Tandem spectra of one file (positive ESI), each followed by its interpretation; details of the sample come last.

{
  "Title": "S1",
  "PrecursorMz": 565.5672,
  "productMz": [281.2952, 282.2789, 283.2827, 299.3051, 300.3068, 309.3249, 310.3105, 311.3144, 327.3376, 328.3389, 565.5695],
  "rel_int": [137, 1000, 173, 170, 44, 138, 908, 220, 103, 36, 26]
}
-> Likely N-[2-(hexadecanoylamino)ethyl]octadecanamide, CCCCCCCCCCCCCCCCCC(=O)NCCNC(=O)CCCCCCCCCCCCCCC or a close isomer (C36H72N2O2, [M+H]+). Class: Fatty Acyls. (p = 0.73). Eluted at 9.4 min.
Ranked candidates for C36H72N2O2 [M+H]+: N-[2-(hexadecanoylamino)ethyl]octadecanamide, CCCCCCCCCCCCCCCCCC(=O)NCCNC(=O)CCCCCCCCCCCCCCC 0.73; other 0.27
Fragment ions: 565.5695 C36H73N2O2+ (precursor); 327.3376 C20H43N2O+; 310.3105 C20H40NO+; 309.3249 C20H41N2+; 299.3051 C18H39N2O+; 282.2789 C18H36NO+; 281.2952 C18H37N2+

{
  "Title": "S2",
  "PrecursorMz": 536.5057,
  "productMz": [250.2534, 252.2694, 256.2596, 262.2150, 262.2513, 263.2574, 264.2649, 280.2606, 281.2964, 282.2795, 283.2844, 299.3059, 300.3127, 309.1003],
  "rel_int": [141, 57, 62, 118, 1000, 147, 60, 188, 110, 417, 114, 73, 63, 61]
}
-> Tentatively the lipid Cer 34:2;O2 (C34H65NO3, [M+H]+). (p = 0.52). Eluted at 10.0 min.
Fragment ions: 282.2795 C18H36NO+; 280.2606 C18H34NO+; 264.2649 C18H34N+; 262.2513 C18H32N+; 262.2150 C17H28NO+; 256.2596 C16H34NO+; 252.2694 C17H34N+; 250.2534 C17H32N+

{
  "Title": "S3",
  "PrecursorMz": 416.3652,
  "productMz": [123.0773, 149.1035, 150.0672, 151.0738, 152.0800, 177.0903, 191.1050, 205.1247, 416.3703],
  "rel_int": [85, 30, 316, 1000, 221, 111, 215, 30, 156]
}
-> Tentative formulas, best first: C26H46N3O+, score 0.16. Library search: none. Eluted at 10.0 min.

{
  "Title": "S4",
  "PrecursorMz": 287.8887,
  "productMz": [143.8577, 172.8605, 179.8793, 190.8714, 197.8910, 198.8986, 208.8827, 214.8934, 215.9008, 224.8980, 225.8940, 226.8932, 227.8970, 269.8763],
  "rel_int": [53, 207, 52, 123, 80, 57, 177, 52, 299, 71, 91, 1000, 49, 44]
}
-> Likely inorganic or metal-containing ion. (p = 0.80). Eluted at 12.4 min.

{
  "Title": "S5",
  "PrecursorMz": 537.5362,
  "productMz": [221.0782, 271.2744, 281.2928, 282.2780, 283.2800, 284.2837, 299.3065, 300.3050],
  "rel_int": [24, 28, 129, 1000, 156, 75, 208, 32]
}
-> Tentatively N-[2-(hexadecanoylamino)ethyl]hexadecanamide, CCCCCCCCCCCCCCCC(=O)NCCNC(=O)CCCCCCCCCCCCCCC or a related isomer (C34H68N2O2, [M+H]+). Class: Fatty Acyls. (p = 0.68). Eluted at 11.2 min.
Ranked candidates for C34H68N2O2 [M+H]+: N-[2-(hexadecanoylamino)ethyl]hexadecanamide, CCCCCCCCCCCCCCCC(=O)NCCNC(=O)CCCCCCCCCCCCCCC 0.68; other 0.32
Fragment ions: 299.3065 C18H39N2O+; 282.2780 C18H36NO+; 281.2928 C18H37N2+

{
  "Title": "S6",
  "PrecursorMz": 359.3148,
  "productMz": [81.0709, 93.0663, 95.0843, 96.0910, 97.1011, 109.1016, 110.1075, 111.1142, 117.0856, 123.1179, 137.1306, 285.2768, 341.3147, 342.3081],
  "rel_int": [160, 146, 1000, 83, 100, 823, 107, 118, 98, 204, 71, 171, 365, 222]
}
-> Likely the lipid MG 18:0 (C21H42O4, [M+H]+). A better scan would help confirm this. (p = 0.73). Eluted at 8.4 min.
Fragment ions: 285.2768 C18H37O2+; 137.1306 C10H17+; 123.1179 C9H15+; 109.1016 C8H13+; 97.1011 C7H13+; 95.0843 C7H11+; 81.0709 C6H9+

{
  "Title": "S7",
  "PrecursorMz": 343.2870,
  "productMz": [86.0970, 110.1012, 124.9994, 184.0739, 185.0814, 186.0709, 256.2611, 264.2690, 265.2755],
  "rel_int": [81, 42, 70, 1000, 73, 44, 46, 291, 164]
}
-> Fragments with one fitting formula: 86.0970 C5H12N+. Tentative formulas, best first: C20H39O4+, score 0.15. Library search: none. Eluted at 8.0 min.

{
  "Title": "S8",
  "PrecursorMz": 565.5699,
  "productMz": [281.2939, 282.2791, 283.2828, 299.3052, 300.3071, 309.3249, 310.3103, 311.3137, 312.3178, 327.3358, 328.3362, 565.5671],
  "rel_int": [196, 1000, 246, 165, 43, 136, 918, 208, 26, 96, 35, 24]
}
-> Likely N-[2-(hexadecanoylamino)ethyl]octadecanamide, CCCCCCCCCCCCCCCCCC(=O)NCCNC(=O)CCCCCCCCCCCCCCC or a close isomer (C36H72N2O2, [M+H]+). Class: Fatty Acyls. (p = 0.73). Eluted at 9.3 min.
Ranked candidates for C36H72N2O2 [M+H]+: N-[2-(hexadecanoylamino)ethyl]octadecanamide, CCCCCCCCCCCCCCCCCC(=O)NCCNC(=O)CCCCCCCCCCCCCCC 0.73; other 0.27
Fragment ions: 565.5671 C36H73N2O2+ (precursor); 327.3358 C20H43N2O+; 310.3103 C20H40NO+; 309.3249 C20H41N2+; 299.3052 C18H39N2O+; 282.2791 C18H36NO+; 281.2939 C18H37N2+

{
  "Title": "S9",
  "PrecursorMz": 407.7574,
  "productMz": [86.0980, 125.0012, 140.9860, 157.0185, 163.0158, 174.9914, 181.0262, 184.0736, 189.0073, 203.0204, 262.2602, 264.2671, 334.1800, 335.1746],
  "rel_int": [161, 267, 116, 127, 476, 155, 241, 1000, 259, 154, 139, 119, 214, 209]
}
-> Fragments with one fitting formula: 86.0980 C5H12N+. Formula: undetermined. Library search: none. Eluted at 7.3 min.

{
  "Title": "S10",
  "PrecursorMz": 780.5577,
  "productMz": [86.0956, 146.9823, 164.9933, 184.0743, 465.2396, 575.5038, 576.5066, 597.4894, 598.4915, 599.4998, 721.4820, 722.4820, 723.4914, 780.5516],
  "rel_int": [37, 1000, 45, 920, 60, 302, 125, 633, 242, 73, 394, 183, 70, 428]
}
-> Tentatively the lipid PC 36:5 (C44H78NO8P, [M+H]+). (p = 0.58). Eluted at 7.5 min.
Fragment ions: 780.5516 C44H79NO8P+ (precursor); 723.4914 C41H72O8P+; 721.4820 C41H70O8P+; 575.5038 C37H67O4+; 465.2396 C25H38O6P+; 164.9933 C4H6O5P+; 146.9823 C4H4O4P+

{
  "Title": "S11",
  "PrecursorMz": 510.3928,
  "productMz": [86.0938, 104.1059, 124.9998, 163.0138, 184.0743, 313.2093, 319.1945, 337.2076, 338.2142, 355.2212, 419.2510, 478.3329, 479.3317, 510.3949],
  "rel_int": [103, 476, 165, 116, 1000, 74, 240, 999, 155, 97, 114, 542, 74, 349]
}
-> Composition C26H57NO6P+; not identified further. Eluted at 7.6 min.

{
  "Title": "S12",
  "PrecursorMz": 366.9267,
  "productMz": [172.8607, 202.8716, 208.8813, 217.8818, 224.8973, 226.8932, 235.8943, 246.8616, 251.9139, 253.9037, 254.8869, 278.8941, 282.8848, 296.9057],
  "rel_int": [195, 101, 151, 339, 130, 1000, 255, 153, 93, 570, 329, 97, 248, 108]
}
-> Likely inorganic or metal-containing ion. (p = 0.80). Eluted at 12.4 min.

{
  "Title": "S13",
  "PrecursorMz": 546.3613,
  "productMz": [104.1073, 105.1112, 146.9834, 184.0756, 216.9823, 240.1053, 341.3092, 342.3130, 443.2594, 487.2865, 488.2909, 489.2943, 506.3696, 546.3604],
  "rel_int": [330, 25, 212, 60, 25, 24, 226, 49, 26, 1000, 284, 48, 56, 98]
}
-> Best ion formula, uncertain: C28H53NO7P+. A better scan would help confirm this. Eluted at 7.3 min.

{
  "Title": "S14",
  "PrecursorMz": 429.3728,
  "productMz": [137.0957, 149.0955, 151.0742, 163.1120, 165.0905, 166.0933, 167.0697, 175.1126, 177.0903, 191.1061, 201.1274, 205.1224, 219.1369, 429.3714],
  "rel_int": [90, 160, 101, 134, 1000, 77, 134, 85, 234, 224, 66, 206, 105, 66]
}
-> Best ion formula, uncertain: C29H49O2+. (p = 0.58). Eluted at 9.8 min.
Ranked candidates: Cc1c(C)c2c(c(C)c1O)C=CC(C)(CCCC(C)CCCC(C)CCCC(C)C)O2 as [M+H]+ 0.30; Tocopherylquinone, CC1=C(C)C(=O)C(CCC(C)(O)CCCC(C)CCCC(C)CCCC(C)C)=C(C)C1=O as [M+H-H2O]+ 0.07; other 0.63
Fragment ions: 429.3714 C29H49O2+ (precursor); 219.1369 C14H19O2+; 205.1224 C13H17O2+; 201.1274 C14H17O+; 191.1061 C12H15O2+; 177.0903 C11H13O2+; 175.1126 C12H15O+; 165.0905 C10H13O2+; 163.1120 C11H15O+; 151.0742 C9H11O2+; 149.0955 C10H13O+; 137.0957 C9H13O+

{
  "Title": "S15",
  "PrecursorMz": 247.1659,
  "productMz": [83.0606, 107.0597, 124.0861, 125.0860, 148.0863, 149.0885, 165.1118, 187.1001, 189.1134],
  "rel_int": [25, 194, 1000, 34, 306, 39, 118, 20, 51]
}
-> Best ion formula, uncertain: C12H19N6+. (p = 0.74). Eluted at 12.1 min.
Fragment ions: 189.1134 C10H13N4+; 165.1118 C8H13N4+; 148.0863 C8H10N3+; 124.0861 C6H10N3+; 107.0597 C6H7N2+

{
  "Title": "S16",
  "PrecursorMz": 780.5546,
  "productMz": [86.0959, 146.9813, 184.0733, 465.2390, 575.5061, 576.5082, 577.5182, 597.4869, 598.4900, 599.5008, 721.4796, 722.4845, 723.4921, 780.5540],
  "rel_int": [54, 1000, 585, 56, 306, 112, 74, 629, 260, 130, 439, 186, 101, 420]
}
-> Best ion formula, uncertain: C44H79NO8P+. Class: Glycerophospholipids. (p = 0.58). Eluted at 7.9 min.
Fragment ions: 780.5540 C44H79NO8P+ (precursor); 723.4921 C41H72O8P+; 721.4796 C41H70O8P+; 599.5008 C39H67O4+; 577.5182 C37H69O4+; 575.5061 C37H67O4+; 465.2390 C25H38O6P+; 86.0959 C5H12N+

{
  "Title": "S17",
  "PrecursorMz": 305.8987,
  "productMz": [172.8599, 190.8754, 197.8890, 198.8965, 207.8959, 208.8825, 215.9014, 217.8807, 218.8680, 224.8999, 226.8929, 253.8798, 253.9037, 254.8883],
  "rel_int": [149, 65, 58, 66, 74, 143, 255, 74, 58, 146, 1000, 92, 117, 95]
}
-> Likely inorganic or metal-containing ion. (p = 0.80). Eluted at 12.4 min.

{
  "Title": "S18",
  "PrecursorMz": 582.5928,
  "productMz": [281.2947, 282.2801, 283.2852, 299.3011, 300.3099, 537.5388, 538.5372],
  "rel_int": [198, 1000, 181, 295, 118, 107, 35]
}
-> Likely N-[2-(hexadecanoylamino)ethyl]octadecanamide, CCCCCCCCCCCCCCCCCC(=O)NCCNC(=O)CCCCCCCCCCCCCCC or a close isomer (C36H72N2O2, [M+NH4]+). (p = 0.72). Eluted at 11.3 min.
Ranked candidates for C36H72N2O2 [M+NH4]+: N-[2-(hexadecanoylamino)ethyl]octadecanamide, CCCCCCCCCCCCCCCCCC(=O)NCCNC(=O)CCCCCCCCCCCCCCC 0.72; other 0.28
Fragment ions: 537.5388 C34H69N2O2+; 299.3011 C18H39N2O+; 282.2801 C18H36NO+; 281.2947 C18H37N2+

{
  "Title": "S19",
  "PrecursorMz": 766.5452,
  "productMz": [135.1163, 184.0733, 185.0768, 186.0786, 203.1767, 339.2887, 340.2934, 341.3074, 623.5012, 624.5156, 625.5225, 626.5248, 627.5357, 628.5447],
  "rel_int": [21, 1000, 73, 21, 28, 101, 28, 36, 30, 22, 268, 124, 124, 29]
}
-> Composition C43H77NO8P+; not identified further. Class: Glycerophospholipids. A better scan would help confirm this. (p = 0.92). Eluted at 9.4 min.
Fragment ions: 627.5357 C41H71O4+; 625.5225 C41H69O4+; 339.2887 C21H39O3+

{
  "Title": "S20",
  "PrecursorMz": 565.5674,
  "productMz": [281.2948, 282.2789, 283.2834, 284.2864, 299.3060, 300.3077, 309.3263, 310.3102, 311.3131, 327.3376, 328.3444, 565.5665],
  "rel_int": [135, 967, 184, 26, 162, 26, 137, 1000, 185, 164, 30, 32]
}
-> Likely N-[2-(hexadecanoylamino)ethyl]octadecanamide, CCCCCCCCCCCCCCCCCC(=O)NCCNC(=O)CCCCCCCCCCCCCCC or a close isomer (C36H72N2O2, [M+H]+). Class: Fatty Acyls. (p = 0.73). Eluted at 9.4 min.
Ranked candidates for C36H72N2O2 [M+H]+: N-[2-(hexadecanoylamino)ethyl]octadecanamide, CCCCCCCCCCCCCCCCCC(=O)NCCNC(=O)CCCCCCCCCCCCCCC 0.73; other 0.27
Fragment ions: 565.5665 C36H73N2O2+ (precursor); 327.3376 C20H43N2O+; 310.3102 C20H40NO+; 309.3263 C20H41N2+; 299.3060 C18H39N2O+; 282.2789 C18H36NO+; 281.2948 C18H37N2+

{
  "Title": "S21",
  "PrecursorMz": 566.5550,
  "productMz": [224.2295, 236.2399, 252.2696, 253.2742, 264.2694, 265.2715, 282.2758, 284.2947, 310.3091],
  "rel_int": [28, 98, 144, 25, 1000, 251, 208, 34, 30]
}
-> Tentatively the lipid Cer 36:1;O2 (C36H71NO3, [M+H]+). (p = 0.66). Eluted at 11.1 min.
Fragment ions: 282.2758 C18H36NO+; 264.2694 C18H34N+; 252.2696 C17H34N+

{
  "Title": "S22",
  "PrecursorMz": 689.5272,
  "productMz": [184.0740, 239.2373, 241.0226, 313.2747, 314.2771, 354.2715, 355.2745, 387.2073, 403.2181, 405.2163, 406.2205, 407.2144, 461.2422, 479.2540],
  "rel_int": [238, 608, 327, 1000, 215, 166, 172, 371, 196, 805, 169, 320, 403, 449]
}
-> Best ion formula, uncertain: C37H74N2O7P+. A better scan would help confirm this. (p = 0.69). Eluted at 7.8 min.
Fragment ions: 407.2144 C19H36O7P+; 405.2163 C18H34N2O6P+; 354.2715 C17H41NO4P+; 239.2373 C16H31O+

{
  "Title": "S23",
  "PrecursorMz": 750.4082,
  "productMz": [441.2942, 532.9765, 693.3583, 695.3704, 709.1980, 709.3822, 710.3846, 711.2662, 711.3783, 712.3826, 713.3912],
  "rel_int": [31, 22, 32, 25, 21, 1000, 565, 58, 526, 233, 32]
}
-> Tentative formulas, best first: C39H60NO13+, score 0.08. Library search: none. Eluted at 11.5 min.

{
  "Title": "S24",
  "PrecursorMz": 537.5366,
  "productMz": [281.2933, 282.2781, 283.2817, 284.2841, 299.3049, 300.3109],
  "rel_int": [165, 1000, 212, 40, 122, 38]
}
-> Tentatively N-[2-(hexadecanoylamino)ethyl]hexadecanamide, CCCCCCCCCCCCCCCC(=O)NCCNC(=O)CCCCCCCCCCCCCCC or a related isomer (C34H68N2O2, [M+H]+). Class: Fatty Acyls. (p = 0.68). Eluted at 11.2 min.
Ranked candidates for C34H68N2O2 [M+H]+: N-[2-(hexadecanoylamino)ethyl]hexadecanamide, CCCCCCCCCCCCCCCC(=O)NCCNC(=O)CCCCCCCCCCCCCCC 0.68; other 0.32
Fragment ions: 299.3049 C18H39N2O+; 282.2781 C18H36NO+; 281.2933 C18H37N2+

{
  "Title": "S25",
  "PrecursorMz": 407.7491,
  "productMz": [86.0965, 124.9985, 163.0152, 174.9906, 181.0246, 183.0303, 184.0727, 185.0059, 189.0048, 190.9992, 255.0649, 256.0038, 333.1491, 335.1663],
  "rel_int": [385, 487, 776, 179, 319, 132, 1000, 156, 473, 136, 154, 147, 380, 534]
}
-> Fragments with one fitting formula: 86.0965 C5H12N+. Formula: undetermined. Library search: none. Eluted at 12.2 min.

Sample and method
Species: Homo sapiens
MS platform: maXis
Material: plasma
Dataset: S aureus infection biomarkers
Keywords: GNPS, Metabolomics, plasma, human
